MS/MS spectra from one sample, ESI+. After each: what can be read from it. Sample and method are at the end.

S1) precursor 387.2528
# top [> 50 %]
369.2414 [C24H33O3+ (loss of H2O)]
# high [15–50 %]
165.0912 [C10H13O2+] / 311.1999 [C21H27O2+ (loss of C3H8O2)] / 387.2531 [precursor]
# mid [4–15 %]
81.0699 [C6H9+] / 95.0856 [C7H11+] / 155.0853 [C12H11+] / 157.1014 [C12H13+] / 173.0970 [C12H13O+] / 183.1180 / 203.1067 [C13H15O2+] / 249.1613 / 312.2020 / 351.2320 [C24H31O2+ (loss of 2 H2O)]
Interpretation: C24H35O4+; most likely C24H34O4 as [M+H]+. No structure assigned. (p = 0.77). RT 5.1 min.
Chance of each structure for C24H34O4 [M+H]+: 12alpha-hydroxy-3-oxochola-4,6-dien-24-oate, CC(CCC(=O)O)C1CCC2C3C=CC4=CC(=O)CCC4(C)C3CC(O)C12C 31%; CC(CCC(=O)O)C1CCC2C3C(=O)C=C4C=C(O)CCC4(C)C3CCC12C 4%; other 65%

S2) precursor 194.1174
# top [> 50 %]
135.0440 [C8H7O2+ (loss of C3H9N)] / 194.1174 [precursor]
# high [15–50 %]
58.0655 [C3H8N+]
# mid [4–15 %]
89.0599 / 98.9864 / 116.9968 / 135.0076 / 152.9735 / 153.0658 / 170.9431 / 170.9842 / 177.0291
# low [≤ 4 %]
129.9787 / 152.9328
Interpretation: C11H16NO2+; most likely C11H15NO2 as [M+H]+. No structure assigned. (p = 0.84). RT 5.1 min.

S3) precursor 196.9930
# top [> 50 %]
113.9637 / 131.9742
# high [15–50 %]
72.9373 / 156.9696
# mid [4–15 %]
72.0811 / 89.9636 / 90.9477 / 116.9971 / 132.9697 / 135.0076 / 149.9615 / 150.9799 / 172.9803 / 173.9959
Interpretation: Reads as inorganic or metal-containing ion. (p = 0.80). RT 5.1 min.

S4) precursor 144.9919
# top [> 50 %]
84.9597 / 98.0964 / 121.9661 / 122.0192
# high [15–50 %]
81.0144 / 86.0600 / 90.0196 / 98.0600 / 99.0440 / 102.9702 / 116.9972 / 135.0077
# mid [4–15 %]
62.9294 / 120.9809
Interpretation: Neutral losses: CO to 116.9972. RT 5.2 min.

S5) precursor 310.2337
# top [> 50 %]
310.2336 [precursor]
# high [15–50 %]
85.0285 [C4H5O2+]
# mid [4–15 %]
57.0705 [C4H9+] / 81.0701 [C6H9+] / 93.0698 [C7H9+] / 107.0852 [C8H11+] / 110.0580 [C4H9NNaO+] / 123.1171 [C9H15+] / 126.0916 [C7H12NO+] / 127.8345 / 189.1633 [C14H21+] / 209.1170 / 260.0142 / 293.1725
Interpretation: Tentative composition C16H33NNaO3+. Another ion of the same compound would help confirm this. (p = 0.59). RT 5.2 min.

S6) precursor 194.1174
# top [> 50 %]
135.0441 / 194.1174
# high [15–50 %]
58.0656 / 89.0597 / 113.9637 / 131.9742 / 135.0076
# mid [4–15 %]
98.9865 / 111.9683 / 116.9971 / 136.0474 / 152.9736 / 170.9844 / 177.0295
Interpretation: C11H16NO2+; most likely C11H15NO2 as [M+H]+. No structure assigned. RT 5.2 min.

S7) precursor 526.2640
# top [> 50 %]
287.1999 [C19H27O2+]
# high [15–50 %]
141.0182 [C6H5O4+] / 191.1065 [C12H15O2+] / 205.1222 [C13H17O2+] / 245.1533 [C16H21O2+] / 463.2324 [C25H35O8+ (loss of CH5NO2)]
# mid [4–15 %]
85.0285 [C4H5O2+] / 113.0229 [C5H5O3+] / 159.0286 [C6H7O5+] / 163.0757 [C10H11O2+] / 165.0910 [C10H13O2+] / 217.1225 [C14H17O2+] / 288.2044 / 464.2368
Interpretation: C26H40NO10+; most likely C26H36O10 as [M+NH4]+. No structure assigned. (p = 0.88). RT 5.2 min.

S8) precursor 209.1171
# top [> 50 %]
209.1170 [precursor]
# high [15–50 %]
84.9598 / 135.0441 [C8H7O2+ (loss of C4H10O)] / 139.0390 [C7H7O3+ (loss of C5H10)] / 143.9967 / 153.0546 [C8H9O3+ (loss of C4H8)]
# mid [4–15 %]
57.0703 [C4H9+] / 102.9702 / 120.9809 / 121.0282 [C7H5O2+ (loss of C5H12O)] / 125.9862
# low [≤ 4 %]
107.0855 [C8H11+] / 149.0592 [C9H9O2+ (loss of C3H8O)] / 191.1060 [C12H15O2+ (loss of H2O)]
Interpretation: Ion formula C12H17O3+; adduct and structure open. (p = 1.00). RT 5.2 min.
Chance of each structure for C12H16O3 [M+H]+: 1-(2,4-dihydroxyphenyl)-3-methylpentan-1-one, CCC(C)CC(=O)c1ccc(O)cc1O 10%; 1-(2,4-dihydroxyphenyl)-3,3-dimethylbutan-1-one, CC(C)(C)CC(=O)c1ccc(O)cc1O 3%; other 87%

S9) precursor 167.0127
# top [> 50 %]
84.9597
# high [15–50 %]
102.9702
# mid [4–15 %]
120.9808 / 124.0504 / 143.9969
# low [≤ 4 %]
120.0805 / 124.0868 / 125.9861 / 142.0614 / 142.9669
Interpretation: Reads as inorganic or metal-containing ion. (p = 0.80). RT 5.2 min.

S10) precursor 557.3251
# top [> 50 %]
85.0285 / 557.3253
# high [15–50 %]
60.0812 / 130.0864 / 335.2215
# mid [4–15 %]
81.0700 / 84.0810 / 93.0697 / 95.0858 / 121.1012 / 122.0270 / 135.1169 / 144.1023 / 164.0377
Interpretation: Candidate ion formulas, none certain: C28H49N2O7S+ (score 0.15, explains 100%). Fragments with one fitting formula: 144.1023 C7H14NO2+, 135.1169 C10H15+, 130.0864 C6H12NO2+, 121.1012 C9H13+, 95.0858 C7H11+, 93.0697 C7H9+, 85.0285 C4H5O2+, 84.0810 C5H10N+, 81.0700 C6H9+, 60.0812 C3H10N+. RT 5.2 min.

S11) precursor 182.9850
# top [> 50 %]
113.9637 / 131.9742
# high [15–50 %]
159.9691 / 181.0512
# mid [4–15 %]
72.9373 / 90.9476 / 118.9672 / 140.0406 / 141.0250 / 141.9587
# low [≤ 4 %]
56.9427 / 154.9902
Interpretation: Reads as inorganic or metal-containing ion. (p = 0.80). RT 5.2 min.

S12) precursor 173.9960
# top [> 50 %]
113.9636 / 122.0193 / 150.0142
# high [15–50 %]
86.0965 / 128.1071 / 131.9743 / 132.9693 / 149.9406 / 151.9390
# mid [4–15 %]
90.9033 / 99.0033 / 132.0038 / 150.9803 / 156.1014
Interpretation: No annotation. RT 5.2 min.

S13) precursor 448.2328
# top [> 50 %]
133.0647 [C9H9O+]
# high [15–50 %]
297.1327 [C15H21O6+]
# mid [4–15 %]
81.0337 [C5H5O+] / 134.0679 / 151.0748 [C9H11O2+] / 199.0213 / 273.1456 / 279.1218 [C15H19O5+] / 431.2413 / 448.2369 [precursor]
Interpretation: C24H34NO7+; most likely C24H30O7 as [M+NH4]+. No structure assigned. (p = 0.90). RT 5.2 min.

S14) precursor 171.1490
# top [> 50 %]
89.0709 [C3H9N2O+ (loss of C6H10)] / 171.1492 [precursor]
# high [15–50 %]
72.0447 [C3H6NO+ (loss of C6H13N)] / 83.0856 [C6H11+ (loss of C3H8N2O)] / 88.9526 / 100.0756 [C5H10NO+ (loss of C4H9N)] / 148.9769
# mid [4–15 %]
84.0445 [C4H6NO+ (loss of C5H13N)] / 95.0129 / 98.0236 / 108.0418 / 111.0438 / 130.0500 / 130.9665
Interpretation: C9H19N2O+; most likely C9H18N2O as [M+H]+. No structure assigned. A better scan would help confirm this. (p = 0.85). RT 5.2 min.

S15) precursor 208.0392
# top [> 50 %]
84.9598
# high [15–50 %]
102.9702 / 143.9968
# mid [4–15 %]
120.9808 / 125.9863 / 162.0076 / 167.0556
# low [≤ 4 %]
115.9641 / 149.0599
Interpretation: Likely calcium adduct ion: CaC7H10N3O2+. (p = 0.80). RT 5.3 min.

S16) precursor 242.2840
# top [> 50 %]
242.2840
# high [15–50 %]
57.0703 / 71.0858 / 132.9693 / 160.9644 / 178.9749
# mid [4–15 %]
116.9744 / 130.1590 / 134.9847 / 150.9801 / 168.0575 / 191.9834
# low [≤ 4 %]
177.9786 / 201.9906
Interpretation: Ion formula C16H36N+; adduct and structure open. RT 5.3 min.

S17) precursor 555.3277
# top [> 50 %]
283.2415 [C21H31+] / 301.2519 [C21H33O+]
# mid [4–15 %]
61.0401 / 173.1328 [C13H17+] / 257.2262 [C19H29+] / 284.2448 / 302.2547
# low [≤ 4 %]
135.1170 / 147.1168 / 149.1322 / 161.1326 / 187.1478 / 201.1640 / 283.2096
Interpretation: C28H47N2O9+; most likely C28H43NO9 as [M+NH4]+. No structure assigned. (p = 0.73). RT 5.3 min.
Chance of each structure for C28H43NO9 [M+NH4]+: CC(=O)C1CCC2C3CCC4CC(OC(=O)NC5OC(C(=O)O)C(O)C(O)C5O)CCC4(C)C3CCC12C (in silico) 13%; other 87%

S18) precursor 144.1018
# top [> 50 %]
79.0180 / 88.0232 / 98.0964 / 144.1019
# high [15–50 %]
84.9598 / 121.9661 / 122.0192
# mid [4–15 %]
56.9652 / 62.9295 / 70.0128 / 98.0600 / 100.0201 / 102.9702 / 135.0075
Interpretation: Ion formula C7H14NO2+; adduct and structure open. RT 5.3 min.

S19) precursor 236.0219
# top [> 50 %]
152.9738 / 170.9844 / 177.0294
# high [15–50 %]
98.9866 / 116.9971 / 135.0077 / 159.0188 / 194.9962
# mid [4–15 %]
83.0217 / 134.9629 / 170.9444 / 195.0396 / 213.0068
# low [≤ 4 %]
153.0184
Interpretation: Likely calcium adduct ion: CaC7H8N4O3+. (p = 0.57). RT 5.3 min.

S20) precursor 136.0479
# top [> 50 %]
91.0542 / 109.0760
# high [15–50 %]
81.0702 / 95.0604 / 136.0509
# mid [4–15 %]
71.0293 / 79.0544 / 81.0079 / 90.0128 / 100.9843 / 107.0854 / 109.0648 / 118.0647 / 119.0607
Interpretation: Fragments with one fitting formula: 81.0702 C6H9+. RT 5.3 min.

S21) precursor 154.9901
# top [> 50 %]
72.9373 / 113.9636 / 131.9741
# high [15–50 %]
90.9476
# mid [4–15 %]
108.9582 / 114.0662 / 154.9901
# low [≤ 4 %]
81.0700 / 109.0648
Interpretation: Reads as inorganic or metal-containing ion. (p = 0.80). RT 5.3 min.

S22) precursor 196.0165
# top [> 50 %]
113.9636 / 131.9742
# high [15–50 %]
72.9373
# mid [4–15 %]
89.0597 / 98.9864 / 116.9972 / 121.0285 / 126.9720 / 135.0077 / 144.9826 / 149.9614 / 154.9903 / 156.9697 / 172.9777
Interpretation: Reads as inorganic or metal-containing ion. (p = 0.80). RT 5.3 min.

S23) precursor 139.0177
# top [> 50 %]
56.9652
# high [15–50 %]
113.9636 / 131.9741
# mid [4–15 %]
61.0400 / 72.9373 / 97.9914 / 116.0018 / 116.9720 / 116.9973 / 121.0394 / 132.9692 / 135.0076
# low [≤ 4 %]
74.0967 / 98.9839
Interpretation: Reads as inorganic or metal-containing ion. A better scan would help confirm this. (p = 0.78). RT 5.3 min.

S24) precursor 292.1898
# top [> 50 %]
120.0807 [C8H10N+ phenylalanine immonium] / 166.0862 [C9H12NO2+ (*NC(Cc1ccccc1)C(=O)O)]
# high [15–50 %]
149.0235 [C8H5O3+]
# mid [4–15 %]
57.0703 [C4H9+ (*CCCC)]
# low [≤ 4 %]
80.8982 / 147.8734 / 240.1730
Interpretation: [M+H]+ of C17H25NO3, probably Phe-C8:0, CCCCCCCC(=O)NC(Cc1ccccc1)C(=O)O. Class: Carboxylic acids and derivatives. (p = 0.72). RT 5.3 min.
Chance of each structure for C17H25NO3 [M+H]+: Phe-C8:0, CCCCCCCC(=O)NC(Cc1ccccc1)C(=O)O 72%; other 28%

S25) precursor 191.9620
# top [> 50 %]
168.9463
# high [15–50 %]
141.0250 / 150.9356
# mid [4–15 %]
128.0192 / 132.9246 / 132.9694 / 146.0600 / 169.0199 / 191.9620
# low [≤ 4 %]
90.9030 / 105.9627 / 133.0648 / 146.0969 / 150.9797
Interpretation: Likely iron adduct ion: FeC3H7N3OCl+. (p = 0.85). RT 5.3 min.

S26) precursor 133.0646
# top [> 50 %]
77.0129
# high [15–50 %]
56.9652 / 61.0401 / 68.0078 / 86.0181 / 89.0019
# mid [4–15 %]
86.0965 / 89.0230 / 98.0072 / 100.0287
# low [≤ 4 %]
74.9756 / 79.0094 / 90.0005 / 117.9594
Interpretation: Tentative composition C9H9O+. Possibly formed in the source. Some main peaks are unassigned, so the spectrum may be mixed. RT 5.4 min.

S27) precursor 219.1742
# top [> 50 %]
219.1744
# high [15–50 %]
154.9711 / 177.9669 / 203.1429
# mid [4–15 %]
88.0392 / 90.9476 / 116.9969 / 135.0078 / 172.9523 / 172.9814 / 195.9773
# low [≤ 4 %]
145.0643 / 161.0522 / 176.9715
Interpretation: Tentative composition C15H23O+. RT 5.4 min.

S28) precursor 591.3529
# top [> 50 %]
397.3091 [C27H41O2+]
# high [15–50 %]
85.0285 [C4H5O2+] / 109.1012 [C8H13+] / 133.1011 [C10H13+] / 141.0181 [C6H5O4+] / 415.3203 [C27H43O3+]
# mid [4–15 %]
81.0699 [C6H9+] / 95.0855 [C7H11+] / 97.0647 [C6H9O+] / 131.0339 [C5H7O4+] / 135.1168 [C10H15+] / 243.2110 [C18H27+] / 379.2983 [C27H39O+] / 398.3144
Interpretation: C33H51O9+; most likely C33H50O9 as [M+H]+. No structure assigned. (p = 0.78). RT 5.4 min.

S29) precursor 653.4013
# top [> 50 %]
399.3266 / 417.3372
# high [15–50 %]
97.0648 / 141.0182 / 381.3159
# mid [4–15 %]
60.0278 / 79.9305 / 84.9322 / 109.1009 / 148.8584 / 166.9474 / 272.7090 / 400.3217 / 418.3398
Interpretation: Candidate ion formulas, none certain: C37H58NaO8+ (score 0.47, explains 69%); C34H57N2O10+ (score 0.08, explains 73%). Fragments with one fitting formula: 141.0182 C6H5O4+, 109.1009 C8H13+, 97.0648 C6H9O+. RT 5.4 min.

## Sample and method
Sample origin: Homo sapiens
Acquired on: Q Exactive
Material: urine
Method: C18 RP-UHPLC, positive mode, Q Exactive
Project: IIN - Seed Urine Data
